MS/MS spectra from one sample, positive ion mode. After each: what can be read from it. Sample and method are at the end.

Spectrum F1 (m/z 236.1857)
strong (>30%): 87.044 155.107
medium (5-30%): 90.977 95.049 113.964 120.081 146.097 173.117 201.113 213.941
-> Tentative composition C11H26NO4+. Confidence 0.83. tR 1.4 min.
Assigned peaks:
- 87.044 C4H7O2+
- 95.049 C6H7O+
- 120.081 C8H10N+
- 155.107 C9H15O2+ (C2H11NO2 lost)
- 173.117 C9H17O3+ (C2H9NO lost)

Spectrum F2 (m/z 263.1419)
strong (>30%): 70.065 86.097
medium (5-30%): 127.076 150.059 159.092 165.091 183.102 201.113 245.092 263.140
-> [M+H]+ of C11H22N2O3S; a weak lead is Leu-met, CSCCC(NC(=O)C(N)CC(C)C)C(=O)O or something close to it. Likely class: Carboxylic acids and derivatives. Confidence 0.63. tR 1.4 min.
Assigned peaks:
- 70.065 C4H8N+
- 86.097 C5H12N+
- 127.076 C7H11O2+
- 150.059 C5H12NO2S+
- 159.092 C10H11N2+
- 165.091 C10H13O2+ (CH10N2OS lost)
- 183.102 C10H15O3+ (CH8N2S lost)
- 263.140 C11H23N2O3S+ precursor

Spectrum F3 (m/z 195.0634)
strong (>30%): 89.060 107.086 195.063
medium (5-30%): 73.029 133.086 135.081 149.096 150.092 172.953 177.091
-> Tentative composition C8H12NaO4+. Another ion of the same compound would help confirm this. tR 1.4 min.

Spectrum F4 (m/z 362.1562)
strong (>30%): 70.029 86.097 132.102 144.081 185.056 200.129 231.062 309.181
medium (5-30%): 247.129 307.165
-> Likely formula C14H23N3O8 ([M+H]+, ion C14H24N3O8+). Confidence 0.98. tR 1.4 min.
Possible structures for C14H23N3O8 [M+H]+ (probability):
- Asp-Asp-Ile, CCC(C)C(NC(=O)C(CC(=O)O)NC(=O)C(N)CC(=O)O)C(=O)O: 11%
- Asp-Asp-Leu, CC(C)CC(NC(=O)C(CC(=O)O)NC(=O)C(N)CC(=O)O)C(=O)O: 10%
- other: 79%
Assigned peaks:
- 70.029 C3H4NO+
- 86.097 C5H12N+
- 132.102 C6H14NO2+
- 144.081 C10H10N+
- 185.056 C7H9N2O4+
- 200.129 C10H18NO3+
- 231.062 C8H11N2O6+
- 247.129 C10H19N2O5+

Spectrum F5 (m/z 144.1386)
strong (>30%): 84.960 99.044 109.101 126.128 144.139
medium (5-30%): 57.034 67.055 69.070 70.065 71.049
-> Likely formula C8H17NO ([M+H]+, ion C8H18NO+). Confidence 0.80. tR 1.4 min.
Assigned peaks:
- 57.034 C3H5O+ (C5H13N lost)
- 67.055 C5H7+ (C3H11NO lost)
- 69.070 C5H9+ (C3H9NO lost)
- 70.065 C4H8N+ (C4H10O lost)
- 71.049 C4H7O+ (C4H11N lost)
- 109.101 C8H13+ (H2O + NH3 lost)
- 126.128 C8H16N+ (H2O lost)
- 144.139 C8H18NO+ precursor

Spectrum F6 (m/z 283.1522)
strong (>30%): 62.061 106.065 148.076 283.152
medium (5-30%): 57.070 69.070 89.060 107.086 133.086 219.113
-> Fragments with one fitting formula: 133.086 C6H13O3+, 107.086 C8H11+, 106.065 C7H8N+, 89.060 C4H9O2+, 69.070 C5H9+, 62.061 C2H8NO+, 57.070 C4H9+. Commonly read as 133.086 (polyethylene glycol unit), 89.060 (polyethylene glycol unit), though other structures fit. Formula: undetermined. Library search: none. tR 1.4 min.

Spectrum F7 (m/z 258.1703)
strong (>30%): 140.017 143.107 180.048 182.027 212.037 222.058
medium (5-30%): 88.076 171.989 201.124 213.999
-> Ion formula C13H24NO4+; adduct and structure open. A better scan would help confirm this. Much of the strong signal is not assigned to this ion. tR 1.5 min.

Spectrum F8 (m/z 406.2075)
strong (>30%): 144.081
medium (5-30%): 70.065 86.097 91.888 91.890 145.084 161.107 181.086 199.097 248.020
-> Fragments with one fitting formula: 161.107 C10H13N2+, 144.081 C10H10N+, 86.097 C5H12N+, 70.065 C4H8N+. Formula: undetermined. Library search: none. tR 1.5 min.

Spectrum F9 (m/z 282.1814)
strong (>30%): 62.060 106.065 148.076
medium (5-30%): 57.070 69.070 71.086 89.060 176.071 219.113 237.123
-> Likely formula C14H20N2O3 ([M+NH4]+, ion C14H24N3O3+). Likely class: Benzene and substituted derivatives. Confidence 0.72. tR 1.5 min.
Assigned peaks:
- 57.070 C4H9+
- 62.060 C2H8NO+
- 69.070 C5H9+
- 71.086 C5H11+
- 106.065 C7H8N+
- 148.076 C9H10NO+
- 219.113 C12H15N2O2+ (C2H9NO lost)
- 237.123 C12H17N2O3+ (C2H7N lost)

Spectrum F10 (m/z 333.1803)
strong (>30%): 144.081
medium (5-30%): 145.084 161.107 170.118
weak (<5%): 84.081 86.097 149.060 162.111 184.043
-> Tentative composition C18H25N2O4+. Confidence 0.65. tR 1.5 min.
Assigned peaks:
- 144.081 C10H10N+
- 161.107 C10H13N2+
- 170.118 C9H16NO2+

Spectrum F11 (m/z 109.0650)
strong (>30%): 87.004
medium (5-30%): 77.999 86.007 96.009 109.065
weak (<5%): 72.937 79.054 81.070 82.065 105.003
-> Ion formula C7H9O+; adduct and structure open. Possibly formed in the source. Much of the strong signal is not assigned to this ion. tR 1.5 min.

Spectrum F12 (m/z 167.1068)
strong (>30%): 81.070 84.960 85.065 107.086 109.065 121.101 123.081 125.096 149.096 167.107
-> Neutral losses: H2O to 149.096, C2H2O to 125.096, CH2O2 to 121.101, C2H4O2 to 107.086. Fragments with one fitting formula: 149.096 C10H13O+, 125.096 C8H13O+, 123.081 C8H11O+, 121.101 C9H13+, 109.065 C7H9O+, 107.086 C8H11+, 85.065 C5H9O+, 81.070 C6H9+. Formula: undetermined. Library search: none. tR 1.5 min.

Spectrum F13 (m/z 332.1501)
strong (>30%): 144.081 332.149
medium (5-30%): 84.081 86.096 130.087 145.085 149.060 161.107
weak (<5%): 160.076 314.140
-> Fragments with one fitting formula: 161.107 C10H13N2+, 144.081 C10H10N+, 130.087 C6H12NO2+, 86.096 C5H12N+, 84.081 C5H10N+. Formula: undetermined. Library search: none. tR 1.5 min.

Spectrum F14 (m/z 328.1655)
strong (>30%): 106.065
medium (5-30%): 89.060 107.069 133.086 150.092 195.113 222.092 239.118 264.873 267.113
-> Candidate ion formulas, none certain: C18H22N3O3+ 0.84. The first would be C18H21N3O3 as [M+H]+. Assuming C18H22N3O3+: assigned ions: 267.113 C16H15N2O2+, 239.118 C15H15N2O+, 222.092 C15H12NO+, 195.113 C10H15N2O2+, 150.092 C9H12NO+, 106.065 C7H8N+. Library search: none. tR 1.6 min.

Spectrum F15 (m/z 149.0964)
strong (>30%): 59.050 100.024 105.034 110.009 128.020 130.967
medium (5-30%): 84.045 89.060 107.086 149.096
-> Ion formula C10H13O+; adduct and structure open. Much of the strong signal is not assigned to this ion. tR 1.6 min.

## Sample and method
Source: Homo sapiens
Instrument: Q Exactive
Study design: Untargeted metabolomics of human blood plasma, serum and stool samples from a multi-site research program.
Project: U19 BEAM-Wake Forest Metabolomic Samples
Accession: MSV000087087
